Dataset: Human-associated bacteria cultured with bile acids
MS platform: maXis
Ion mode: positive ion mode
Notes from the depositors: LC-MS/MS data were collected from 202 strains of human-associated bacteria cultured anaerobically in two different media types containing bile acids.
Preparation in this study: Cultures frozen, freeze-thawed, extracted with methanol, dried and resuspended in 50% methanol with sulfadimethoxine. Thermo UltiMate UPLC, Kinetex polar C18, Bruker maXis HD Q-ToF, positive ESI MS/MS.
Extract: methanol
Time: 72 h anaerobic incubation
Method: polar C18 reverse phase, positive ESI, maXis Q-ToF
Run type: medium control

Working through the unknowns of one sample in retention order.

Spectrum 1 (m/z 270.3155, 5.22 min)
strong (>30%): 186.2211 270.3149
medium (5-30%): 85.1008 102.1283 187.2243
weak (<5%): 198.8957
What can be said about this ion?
Composition C18H40N+; not identified further. This scan alone may not settle the call.

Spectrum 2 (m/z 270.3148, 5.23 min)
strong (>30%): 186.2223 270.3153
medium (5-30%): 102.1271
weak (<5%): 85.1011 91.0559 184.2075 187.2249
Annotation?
Composition C18H40N+; not identified further. Class: Organonitrogen compounds. This scan alone may not settle the call.

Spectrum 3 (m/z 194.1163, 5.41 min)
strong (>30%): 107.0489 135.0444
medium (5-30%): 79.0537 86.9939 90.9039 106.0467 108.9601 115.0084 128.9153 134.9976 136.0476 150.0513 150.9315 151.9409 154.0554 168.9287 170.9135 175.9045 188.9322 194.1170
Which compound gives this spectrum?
Ion formula probably C11H16NO2+. This scan alone may not settle the call.

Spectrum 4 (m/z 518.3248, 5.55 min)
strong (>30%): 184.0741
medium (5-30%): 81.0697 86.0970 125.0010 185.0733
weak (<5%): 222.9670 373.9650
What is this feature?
Peaks explained: 184.0741 C5H15NO4P+, 86.0970 C5H12N+. A weak lead: LPC 18:3, C26H48NO7P, [M+H]+.

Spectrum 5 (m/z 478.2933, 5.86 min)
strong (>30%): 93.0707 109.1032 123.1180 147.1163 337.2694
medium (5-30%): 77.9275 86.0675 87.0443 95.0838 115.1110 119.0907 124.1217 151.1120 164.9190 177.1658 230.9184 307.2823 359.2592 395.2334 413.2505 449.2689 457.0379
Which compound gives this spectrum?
Fragment formulas: 395.2334 C22H36O4P+, 151.1120 C10H15O+, 147.1163 C11H15+, 93.0707 C7H9+. Ion formula probably C23H45NO7P+.

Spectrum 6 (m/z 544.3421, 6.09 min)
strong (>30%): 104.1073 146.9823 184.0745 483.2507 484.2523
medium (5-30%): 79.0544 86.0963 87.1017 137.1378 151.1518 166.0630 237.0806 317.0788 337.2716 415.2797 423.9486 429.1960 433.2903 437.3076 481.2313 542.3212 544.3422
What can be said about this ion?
A weak lead: LPC 20:4, C28H50NO7P, [M+H]+.

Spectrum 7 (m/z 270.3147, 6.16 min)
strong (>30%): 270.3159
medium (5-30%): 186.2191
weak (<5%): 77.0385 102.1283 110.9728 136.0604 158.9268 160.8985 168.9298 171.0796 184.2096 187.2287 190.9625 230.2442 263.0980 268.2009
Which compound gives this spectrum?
Composition C18H40N+; not identified further. This scan alone may not settle the call.

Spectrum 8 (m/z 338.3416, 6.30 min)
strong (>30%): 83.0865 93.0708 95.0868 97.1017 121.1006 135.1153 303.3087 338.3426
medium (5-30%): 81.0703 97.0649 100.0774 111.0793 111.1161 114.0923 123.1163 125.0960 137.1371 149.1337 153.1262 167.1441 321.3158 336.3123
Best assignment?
Precursor loses NH3 to 321.3158. A weak lead: FA 22:1 amide, C22H43NO, [M+H]+. This scan alone may not settle the call.

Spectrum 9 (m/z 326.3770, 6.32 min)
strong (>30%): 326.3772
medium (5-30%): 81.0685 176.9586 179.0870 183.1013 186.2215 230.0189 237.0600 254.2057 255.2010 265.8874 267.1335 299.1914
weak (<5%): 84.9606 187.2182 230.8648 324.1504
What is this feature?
Composition C22H48N+; not identified further. This scan alone may not settle the call.

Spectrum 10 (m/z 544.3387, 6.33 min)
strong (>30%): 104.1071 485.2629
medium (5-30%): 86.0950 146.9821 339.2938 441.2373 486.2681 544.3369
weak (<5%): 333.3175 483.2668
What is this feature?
Precursor loses C3H9N to 485.2629. Fragments: 485.2629 C23H43NaO7P+, 441.2373 C21H39NaO6P+, 146.9821 C2H5NaO4P+, 104.1071 C5H14NO+. Ion C26H52NNaO7P+, likely [M+Na]+ of C26H52NO7P; structure open. Class: Glycerophospholipids.

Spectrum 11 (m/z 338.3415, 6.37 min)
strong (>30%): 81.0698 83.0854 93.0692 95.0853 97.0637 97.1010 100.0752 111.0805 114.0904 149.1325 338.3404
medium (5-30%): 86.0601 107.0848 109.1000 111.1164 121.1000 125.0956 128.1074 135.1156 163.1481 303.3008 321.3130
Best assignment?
Peaks explained: 114.0904 C6H12NO+, 97.1010 C7H13+, 83.0854 C6H11+. Ion C22H44NO+, likely [M+H]+ of C22H43NO; structure open. Class: Fatty Acyls.

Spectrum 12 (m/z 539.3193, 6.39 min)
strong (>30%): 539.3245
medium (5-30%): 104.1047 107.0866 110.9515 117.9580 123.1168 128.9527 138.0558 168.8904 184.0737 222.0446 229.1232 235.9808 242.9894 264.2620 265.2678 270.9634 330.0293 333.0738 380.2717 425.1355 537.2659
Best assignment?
By mass alone: 138.0558 C7H8NO2+, 123.1168 C9H15+.

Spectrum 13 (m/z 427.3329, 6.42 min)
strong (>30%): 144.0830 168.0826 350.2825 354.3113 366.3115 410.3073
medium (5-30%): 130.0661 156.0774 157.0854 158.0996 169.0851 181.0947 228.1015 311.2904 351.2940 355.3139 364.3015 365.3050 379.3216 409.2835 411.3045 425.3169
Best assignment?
Precursor loses NH3 to 410.3073. Ion formula probably C27H43N2O2+. This scan alone may not settle the call.

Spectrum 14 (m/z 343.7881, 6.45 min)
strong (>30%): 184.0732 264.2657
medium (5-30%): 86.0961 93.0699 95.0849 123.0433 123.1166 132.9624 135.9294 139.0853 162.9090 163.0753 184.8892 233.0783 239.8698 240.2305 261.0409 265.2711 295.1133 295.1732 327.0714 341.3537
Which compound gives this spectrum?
By mass alone: 123.1166 C9H15+, 95.0849 C7H11+, 93.0699 C7H9+, 86.0961 C5H12N+.

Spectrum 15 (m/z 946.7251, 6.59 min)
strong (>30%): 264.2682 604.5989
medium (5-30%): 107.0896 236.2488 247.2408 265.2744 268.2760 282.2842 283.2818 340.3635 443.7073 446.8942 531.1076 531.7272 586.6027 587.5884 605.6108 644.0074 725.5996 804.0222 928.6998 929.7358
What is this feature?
Ion C52H100NO13+, likely [M+H]+ of C52H99NO13; structure open. Class: Sphingolipids. This scan alone may not settle the call.
